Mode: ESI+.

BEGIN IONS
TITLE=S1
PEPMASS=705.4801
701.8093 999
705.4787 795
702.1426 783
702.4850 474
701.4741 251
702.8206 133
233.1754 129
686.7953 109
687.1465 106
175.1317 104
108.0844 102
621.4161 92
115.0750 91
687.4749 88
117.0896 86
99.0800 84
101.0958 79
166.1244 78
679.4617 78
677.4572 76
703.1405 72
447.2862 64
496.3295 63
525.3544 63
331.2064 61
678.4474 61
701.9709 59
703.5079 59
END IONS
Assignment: By mass alone: 115.0750 C6H11O2+, 101.0958 C6H13O+. No confident formula. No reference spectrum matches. Retention time: 9.9 min.

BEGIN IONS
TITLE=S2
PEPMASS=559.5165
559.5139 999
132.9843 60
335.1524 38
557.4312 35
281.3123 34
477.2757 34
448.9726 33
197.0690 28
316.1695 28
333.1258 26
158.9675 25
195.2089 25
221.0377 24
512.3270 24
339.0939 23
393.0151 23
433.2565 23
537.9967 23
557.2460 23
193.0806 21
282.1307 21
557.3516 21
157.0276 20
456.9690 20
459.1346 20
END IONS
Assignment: Tentative composition C34H68N2NaO2+. Another ion of the same compound would help confirm this. Retention time: 10.3 min.

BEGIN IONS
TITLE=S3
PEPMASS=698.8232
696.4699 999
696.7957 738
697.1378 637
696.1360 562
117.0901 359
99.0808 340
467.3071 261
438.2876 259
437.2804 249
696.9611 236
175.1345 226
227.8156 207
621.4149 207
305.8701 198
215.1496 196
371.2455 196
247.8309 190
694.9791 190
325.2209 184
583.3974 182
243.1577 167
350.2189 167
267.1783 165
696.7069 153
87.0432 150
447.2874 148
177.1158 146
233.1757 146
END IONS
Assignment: By mass alone: 99.0808 C6H11O+, 87.0432 C4H7O2+. No confident formula. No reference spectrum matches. Retention time: 9.9 min.

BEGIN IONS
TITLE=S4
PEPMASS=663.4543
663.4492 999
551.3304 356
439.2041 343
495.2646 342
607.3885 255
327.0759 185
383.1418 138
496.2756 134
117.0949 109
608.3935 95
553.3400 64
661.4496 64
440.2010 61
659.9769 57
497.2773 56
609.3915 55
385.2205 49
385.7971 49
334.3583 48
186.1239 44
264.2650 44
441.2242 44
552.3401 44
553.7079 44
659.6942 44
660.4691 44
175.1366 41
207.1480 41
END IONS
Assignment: The ion is C42H64O4P+. This scan alone may not settle the call. Retention time: 10.0 min.

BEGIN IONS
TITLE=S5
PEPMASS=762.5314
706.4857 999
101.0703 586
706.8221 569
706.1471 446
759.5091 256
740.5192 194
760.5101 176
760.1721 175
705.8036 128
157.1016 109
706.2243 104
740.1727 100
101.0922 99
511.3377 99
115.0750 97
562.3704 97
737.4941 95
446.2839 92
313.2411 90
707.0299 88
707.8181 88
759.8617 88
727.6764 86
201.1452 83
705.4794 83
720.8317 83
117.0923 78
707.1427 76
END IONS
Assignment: Tentative composition C40H77NO10P+. This scan alone may not settle the call. Some main peaks are unassigned, so the spectrum may be mixed. Retention time: 10.0 min.

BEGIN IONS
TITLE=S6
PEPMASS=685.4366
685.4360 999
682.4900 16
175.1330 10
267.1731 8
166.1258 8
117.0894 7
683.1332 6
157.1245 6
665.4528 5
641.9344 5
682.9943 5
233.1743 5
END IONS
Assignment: The ion is C42H63NaO4P+. Another ion of the same compound would help confirm this. Retention time: 10.0 min.

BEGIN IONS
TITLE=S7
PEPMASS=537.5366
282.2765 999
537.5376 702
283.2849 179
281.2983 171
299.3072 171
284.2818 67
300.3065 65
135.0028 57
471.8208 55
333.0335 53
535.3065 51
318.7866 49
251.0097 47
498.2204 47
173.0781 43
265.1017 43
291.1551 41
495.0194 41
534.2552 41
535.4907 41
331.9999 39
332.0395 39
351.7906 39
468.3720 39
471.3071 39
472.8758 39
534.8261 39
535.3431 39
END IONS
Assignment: The ion is C34H69N2O2+. This scan alone may not settle the call. Retention time: 10.3 min.

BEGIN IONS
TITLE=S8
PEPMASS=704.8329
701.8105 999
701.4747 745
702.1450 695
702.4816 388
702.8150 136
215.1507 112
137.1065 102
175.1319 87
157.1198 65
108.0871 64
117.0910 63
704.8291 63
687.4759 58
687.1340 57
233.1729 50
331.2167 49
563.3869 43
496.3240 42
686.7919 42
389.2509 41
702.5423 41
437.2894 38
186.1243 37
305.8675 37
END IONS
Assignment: By mass alone: 137.1065 C8H13N2+, 117.0910 C6H13O2+. No confident formula. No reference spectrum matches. Retention time: 9.9 min.

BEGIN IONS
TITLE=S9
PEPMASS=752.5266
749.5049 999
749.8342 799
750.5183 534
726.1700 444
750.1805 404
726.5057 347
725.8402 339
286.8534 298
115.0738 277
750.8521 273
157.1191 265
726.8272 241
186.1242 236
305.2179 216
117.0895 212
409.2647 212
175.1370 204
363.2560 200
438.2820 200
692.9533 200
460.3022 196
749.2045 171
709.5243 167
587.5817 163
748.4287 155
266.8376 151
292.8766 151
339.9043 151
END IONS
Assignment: Tentative composition C42H75NO8P+. This scan alone may not settle the call. Some main peaks are unassigned, so the spectrum may be mixed. Retention time: 10.3 min.

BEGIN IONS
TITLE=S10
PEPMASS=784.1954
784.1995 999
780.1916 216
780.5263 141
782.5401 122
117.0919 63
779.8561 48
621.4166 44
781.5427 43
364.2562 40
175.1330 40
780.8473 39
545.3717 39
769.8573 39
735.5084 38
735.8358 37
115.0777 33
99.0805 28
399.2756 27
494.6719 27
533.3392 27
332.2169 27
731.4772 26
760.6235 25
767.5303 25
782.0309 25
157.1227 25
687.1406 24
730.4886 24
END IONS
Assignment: By mass alone: 157.1227 C9H17O2+, 99.0805 C6H11O+. No confident formula. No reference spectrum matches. Retention time: 9.9 min.

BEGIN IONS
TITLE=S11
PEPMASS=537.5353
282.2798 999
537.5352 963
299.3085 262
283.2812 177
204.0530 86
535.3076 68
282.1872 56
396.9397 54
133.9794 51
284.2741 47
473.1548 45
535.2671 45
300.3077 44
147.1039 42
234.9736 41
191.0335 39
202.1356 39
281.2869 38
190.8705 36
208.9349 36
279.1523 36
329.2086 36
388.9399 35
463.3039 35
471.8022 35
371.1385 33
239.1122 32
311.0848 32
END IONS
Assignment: Ion C34H69N2O2+, likely [M+H]+ of C34H68N2O2; structure open. Likely class: Fatty Acyls. Confidence 0.77. Retention time: 10.3 min.
Chance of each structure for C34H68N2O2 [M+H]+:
- N-[2-(hexadecanoylamino)ethyl]hexadecanamide, CCCCCCCCCCCCCCCC(=O)NCCNC(=O)CCCCCCCCCCCCCCC, p=0.39
- 2-hexyl-N-[2-(2-hexyldecanoylamino)ethyl]decanamide, CCCCCCCCC(CCCCCC)C(=O)NCCNC(=O)C(CCCCCC)CCCCCCCC, p=0.05
- not listed, p=0.56
Fragment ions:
- 282.2798 C18H36NO+
- 537.5352 C34H69N2O2+ precursor

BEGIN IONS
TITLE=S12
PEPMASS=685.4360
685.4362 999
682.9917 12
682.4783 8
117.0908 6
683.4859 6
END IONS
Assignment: The ion is C42H63NaO4P+. Another ion of the same compound would help confirm this. Retention time: 10.0 min.

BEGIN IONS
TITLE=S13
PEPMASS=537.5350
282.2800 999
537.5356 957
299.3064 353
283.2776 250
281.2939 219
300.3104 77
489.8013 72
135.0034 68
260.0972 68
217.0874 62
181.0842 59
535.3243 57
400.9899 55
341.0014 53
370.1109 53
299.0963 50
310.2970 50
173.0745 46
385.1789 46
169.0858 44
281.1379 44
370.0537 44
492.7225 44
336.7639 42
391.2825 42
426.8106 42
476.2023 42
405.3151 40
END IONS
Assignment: Tentative composition C34H69N2O2+. This scan alone may not settle the call. Confidence 0.90. Retention time: 10.4 min.
Chance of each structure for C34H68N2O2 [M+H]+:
- N-[2-(hexadecanoylamino)ethyl]hexadecanamide, CCCCCCCCCCCCCCCC(=O)NCCNC(=O)CCCCCCCCCCCCCCC, p=0.33
- 2-hexyl-N-[2-(2-hexyldecanoylamino)ethyl]decanamide, CCCCCCCCC(CCCCCC)C(=O)NCCNC(=O)C(CCCCCC)CCCCCCCC, p=0.05
- not listed, p=0.62
Fragment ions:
- 281.2939 C18H37N2+
- 282.2800 C18H36NO+
- 299.3064 C18H39N2O+
- 537.5356 C34H69N2O2+ precursor

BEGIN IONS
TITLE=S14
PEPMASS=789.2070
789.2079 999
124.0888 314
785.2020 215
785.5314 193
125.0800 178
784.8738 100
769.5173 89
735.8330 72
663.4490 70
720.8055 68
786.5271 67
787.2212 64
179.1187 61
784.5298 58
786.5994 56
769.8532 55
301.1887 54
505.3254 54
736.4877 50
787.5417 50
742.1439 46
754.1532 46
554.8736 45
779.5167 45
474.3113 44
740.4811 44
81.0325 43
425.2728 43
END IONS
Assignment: Tentative composition C33H41O22+. Retention time: 10.1 min.
